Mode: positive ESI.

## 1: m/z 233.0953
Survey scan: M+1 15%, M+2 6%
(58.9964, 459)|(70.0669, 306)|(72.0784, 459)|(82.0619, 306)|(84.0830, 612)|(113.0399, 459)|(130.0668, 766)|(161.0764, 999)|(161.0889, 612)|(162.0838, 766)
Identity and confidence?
Ion formula probably C9H17N2O3S+. This scan alone may not settle the call. Elutes at 178 s.

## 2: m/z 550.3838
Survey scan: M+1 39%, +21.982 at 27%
(86.0921, 111)|(104.1042, 498)|(184.0761, 999) <C12H10NO+>|(532.3712, 115) <C28H55NO6P+ (H2O lost)>|(532.4100, 67)|(550.3828, 567) <C28H57NO7P+ (precursor)>
What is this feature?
Lipid LPC 20:1 (C28H56NO7P, [M+H]+); chains and positions are not fixed. This scan alone may not settle the call. (p = 0.93). Elutes at 178 s.

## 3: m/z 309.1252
(59.0623, 155)|(74.0084, 93)|(91.0536, 390) <C7H7+ benzyl/tropylium>|(100.0413, 505)|(115.0222, 93) <C5H7OS+>|(128.0507, 999) <C9H6N+>|(136.0691, 238)|(146.0632, 248) <C6H12NOS+>|(174.0583, 944) <C7H12NO2S+ (*CC1NC(C(=O)O)C(C)(C)S1)>|(263.1239, 165)
What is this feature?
Likely benzylpenilloic acid, CC1(C)SC(CNC(=O)Cc2ccccc2)NC1C(=O)O (C15H20N2O3S, [M+H]+). Likely class: Carboxylic acids and derivatives. (p = 0.75). Elutes at 178 s.
Chance of each structure for C15H20N2O3S [M+H]+: benzylpenilloic acid, CC1(C)SC(CNC(=O)Cc2ccccc2)NC1C(=O)O 0.75; other 0.25

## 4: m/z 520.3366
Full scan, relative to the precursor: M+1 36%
(86.0960, 56) <C5H12N+>|(104.1086, 318)|(184.0724, 999) <C5H15NO4P+>|(252.2673, 56) <C17H34N+>|(264.2717, 241)|(502.3301, 123) <C26H49NO6P+ (H2O lost)>|(502.3553, 75)|(502.5002, 75)|(506.3411, 75)|(520.3368, 274) <C26H51NO7P+ (precursor)>
Which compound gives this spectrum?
Likely formula C26H50NO7P ([M+H]+, ion C26H51NO7P+). This scan alone may not settle the call. (p = 0.71). Elutes at 178 s.

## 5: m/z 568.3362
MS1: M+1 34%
(86.0947, 33)|(104.1072, 443) <C5H14NO+>|(184.0743, 999)|(550.3139, 105)|(568.3426, 440) <C28H52NNaO7P+ (precursor)>
What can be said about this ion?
The ion is C28H52NNaO7P+. Likely class: Glycerophospholipids. This ion alone may not settle the call. (p = 0.98). Elutes at 178 s.

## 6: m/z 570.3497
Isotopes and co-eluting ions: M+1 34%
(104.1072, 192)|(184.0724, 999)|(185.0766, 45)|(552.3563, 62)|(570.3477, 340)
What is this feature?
Tentatively the lipid LPC 22:6 (C30H50NO7P, [M+H]+). What was isolated is the M+2 isotope of that ion. (p = 0.69). Elutes at 178 s.

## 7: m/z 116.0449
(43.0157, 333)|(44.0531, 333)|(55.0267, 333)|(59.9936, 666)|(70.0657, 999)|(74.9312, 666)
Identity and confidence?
Ion formula probably C3H6N3O2+. Possibly formed in the source. Much of the strong signal is not assigned to this ion. Elutes at 179 s.

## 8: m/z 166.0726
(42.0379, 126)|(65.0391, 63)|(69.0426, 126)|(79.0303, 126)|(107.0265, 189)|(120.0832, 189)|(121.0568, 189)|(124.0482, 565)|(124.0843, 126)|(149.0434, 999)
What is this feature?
Likely formula C6H7N5O ([M+H]+, ion C6H8N5O+). Much of the strong signal is not assigned to this ion. Elutes at 179 s.

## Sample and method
Sample origin: Homo sapiens
Mass spectrometer: ABI Sciex 6600 TripleTOF
Material: Cultured cells
Genotype: wild type
Strain: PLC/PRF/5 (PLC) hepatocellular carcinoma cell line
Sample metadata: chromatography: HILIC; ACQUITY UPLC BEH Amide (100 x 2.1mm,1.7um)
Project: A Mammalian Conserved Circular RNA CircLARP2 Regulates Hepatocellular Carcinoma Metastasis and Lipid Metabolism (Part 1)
